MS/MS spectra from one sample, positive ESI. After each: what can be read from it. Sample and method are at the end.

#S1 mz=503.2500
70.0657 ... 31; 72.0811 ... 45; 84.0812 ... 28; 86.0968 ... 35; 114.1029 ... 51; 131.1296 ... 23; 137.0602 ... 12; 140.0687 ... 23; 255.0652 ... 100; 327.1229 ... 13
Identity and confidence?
Fragments with one fitting formula: 137.0602 C8H9O2+, 131.1296 C5H15N4+, 86.0968 C5H12N+, 84.0812 C5H10N+, 72.0811 C4H10N+, 70.0657 C4H8N+. Commonly read as 86.0968 (leucine or isoleucine immonium), 84.0812 (lysine or pipecolate immonium), 70.0657 (proline immonium), though other structures fit. Formula candidates: C25H35N4O7+ 0.09. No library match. Elutes at 190 s.

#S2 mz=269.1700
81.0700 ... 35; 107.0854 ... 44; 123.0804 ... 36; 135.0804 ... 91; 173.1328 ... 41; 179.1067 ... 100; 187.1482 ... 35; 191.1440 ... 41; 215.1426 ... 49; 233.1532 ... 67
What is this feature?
Fragments with one fitting formula: 135.0804 C9H11O+, 123.0804 C8H11O+, 107.0854 C8H11+, 81.0700 C6H9+. No formula scored well. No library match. Elutes at 176 s.

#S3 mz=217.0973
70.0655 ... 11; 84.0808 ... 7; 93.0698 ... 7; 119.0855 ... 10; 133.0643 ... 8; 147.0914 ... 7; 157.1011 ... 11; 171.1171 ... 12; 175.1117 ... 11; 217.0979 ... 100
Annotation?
Best ion formula, uncertain: C12H13N2O2+. This ion alone may not settle the call. Elutes at 174 s.

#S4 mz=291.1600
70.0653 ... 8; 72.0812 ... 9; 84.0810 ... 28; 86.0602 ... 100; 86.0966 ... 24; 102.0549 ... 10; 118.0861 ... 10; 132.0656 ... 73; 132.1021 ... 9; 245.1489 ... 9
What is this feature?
Fragments with one fitting formula: 132.1021 C6H14NO2+, 118.0861 C5H12NO2+, 102.0549 C4H8NO2+, 86.0966 C5H12N+, 86.0602 C4H8NO+, 84.0810 C5H10N+, 72.0812 C4H10N+, 70.0653 C4H8N+. Commonly read as 86.0966 (leucine or isoleucine immonium), 84.0810 (lysine or pipecolate immonium), though other structures fit. No formula scored well. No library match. Elutes at 40 s.

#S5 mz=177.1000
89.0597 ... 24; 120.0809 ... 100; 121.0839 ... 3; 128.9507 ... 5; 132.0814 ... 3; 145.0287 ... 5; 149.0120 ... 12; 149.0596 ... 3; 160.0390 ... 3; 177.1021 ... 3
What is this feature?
Likely formula C10H12N2O ([M+H]+, ion C10H13N2O+). Elutes at 51 s.
Annotated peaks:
177.1021 C10H13N2O+ precursor
120.0809 C8H10N+ loss of C2H3NO

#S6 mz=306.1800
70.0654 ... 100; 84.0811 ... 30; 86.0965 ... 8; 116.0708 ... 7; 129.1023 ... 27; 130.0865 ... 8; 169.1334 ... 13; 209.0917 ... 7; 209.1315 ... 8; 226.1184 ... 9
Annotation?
Fragments with one fitting formula: 130.0865 C6H12NO2+, 129.1023 C6H13N2O+, 116.0708 C5H10NO2+, 86.0965 C5H12N+, 84.0811 C5H10N+, 70.0654 C4H8N+. Commonly read as 84.0811 (lysine or pipecolate immonium), 70.0654 (proline immonium), though other structures fit. Formula candidates: C16H24N3O3+ 0.29. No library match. Elutes at 121 s.

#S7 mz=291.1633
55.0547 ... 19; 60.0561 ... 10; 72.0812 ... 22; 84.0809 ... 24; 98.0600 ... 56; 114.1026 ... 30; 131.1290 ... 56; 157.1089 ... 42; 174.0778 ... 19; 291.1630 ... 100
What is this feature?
Fragments with one fitting formula: 131.1290 C5H15N4+, 114.1026 C5H12N3+, 84.0809 C5H10N+, 72.0812 C4H10N+, 55.0547 C4H7+. Commonly read as 84.0809 (lysine or pipecolate immonium), though other structures fit. No formula scored well. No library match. Elutes at 166 s.

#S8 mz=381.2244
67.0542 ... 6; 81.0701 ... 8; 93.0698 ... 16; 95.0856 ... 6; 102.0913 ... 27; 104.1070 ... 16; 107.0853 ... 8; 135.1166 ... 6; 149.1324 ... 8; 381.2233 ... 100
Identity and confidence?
Fragments with one fitting formula: 149.1324 C11H17+, 135.1166 C10H15+, 107.0853 C8H11+, 104.1070 C5H14NO+, 102.0913 C5H12NO+, 95.0856 C7H11+, 93.0698 C7H9+, 81.0701 C6H9+, 67.0542 C5H7+. Commonly read as 104.1070 (choline), though other structures fit. No formula scored well. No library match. Elutes at 315 s.

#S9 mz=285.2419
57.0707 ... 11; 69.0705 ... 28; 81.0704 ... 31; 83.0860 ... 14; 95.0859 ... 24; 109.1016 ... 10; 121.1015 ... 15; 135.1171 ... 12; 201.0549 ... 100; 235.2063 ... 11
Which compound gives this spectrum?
The ion is C17H33O3+. Class: Fatty Acyls. Elutes at 320 s.
Annotated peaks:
235.2063 C16H27O+ loss of CH6O2
135.1171 C10H15+
121.1015 C9H13+
109.1016 C8H13+
95.0859 C7H11+
83.0860 C6H11+
81.0704 C6H9+
69.0705 C5H9+
57.0707 C4H9+

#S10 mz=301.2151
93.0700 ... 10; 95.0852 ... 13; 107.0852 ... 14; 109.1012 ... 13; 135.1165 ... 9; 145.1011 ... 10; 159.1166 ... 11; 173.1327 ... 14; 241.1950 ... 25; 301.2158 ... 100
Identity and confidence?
Best ion formula, uncertain: C20H29O2+. Elutes at 365 s.
Annotated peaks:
301.2158 C20H29O2+ precursor
241.1950 C18H25+ loss of C2H4O2
173.1327 C13H17+
159.1166 C12H15+
145.1011 C11H13+
135.1165 C10H15+
109.1012 C8H13+
107.0852 C8H11+
95.0852 C7H11+
93.0700 C7H9+

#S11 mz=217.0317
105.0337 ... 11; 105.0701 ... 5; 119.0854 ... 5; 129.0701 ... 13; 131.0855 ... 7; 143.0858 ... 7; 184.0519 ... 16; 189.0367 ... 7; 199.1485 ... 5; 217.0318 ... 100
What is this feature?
Likely formula C12H8O2S ([M+H]+, ion C12H9O2S+). Elutes at 226 s.
Annotated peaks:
217.0318 C12H9O2S+ precursor
189.0367 C11H9OS+ loss of CO
184.0519 C12H8O2+•
129.0701 C10H9+ loss of C2O2S
105.0337 C7H5O+

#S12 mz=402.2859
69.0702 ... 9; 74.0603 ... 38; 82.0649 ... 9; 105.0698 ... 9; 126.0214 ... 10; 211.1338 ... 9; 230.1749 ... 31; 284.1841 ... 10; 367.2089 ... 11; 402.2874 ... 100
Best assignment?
Best ion formula, uncertain: C21H40NO6+. A better scan would help confirm this. Elutes at 231 s.
Annotated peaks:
402.2874 C21H40NO6+ precursor
230.1749 C12H24NO3+
211.1338 C12H19O3+
105.0698 C8H9+
82.0649 C5H8N+
74.0603 C3H8NO+
69.0702 C5H9+

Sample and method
Sample origin: Mus musculus
Instrument: Q Exactive
Study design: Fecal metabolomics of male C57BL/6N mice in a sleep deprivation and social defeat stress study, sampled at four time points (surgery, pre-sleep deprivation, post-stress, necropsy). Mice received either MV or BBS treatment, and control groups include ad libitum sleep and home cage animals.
Sample: material: stool; strain: C57BL/6N; time: pre sleep deprivation; method: C18 reverse phase, positive mode, Q Exactive; sleep: ad libitum; treatment: BBS (control); extract: methanol-water (1:1); latitude and longitude as deposited: 42.06 N, 87.67 W
Project: ONR Primary - Stool
Tags: sleep, GNPS, ONR, Stool, Metabolomics
Accession: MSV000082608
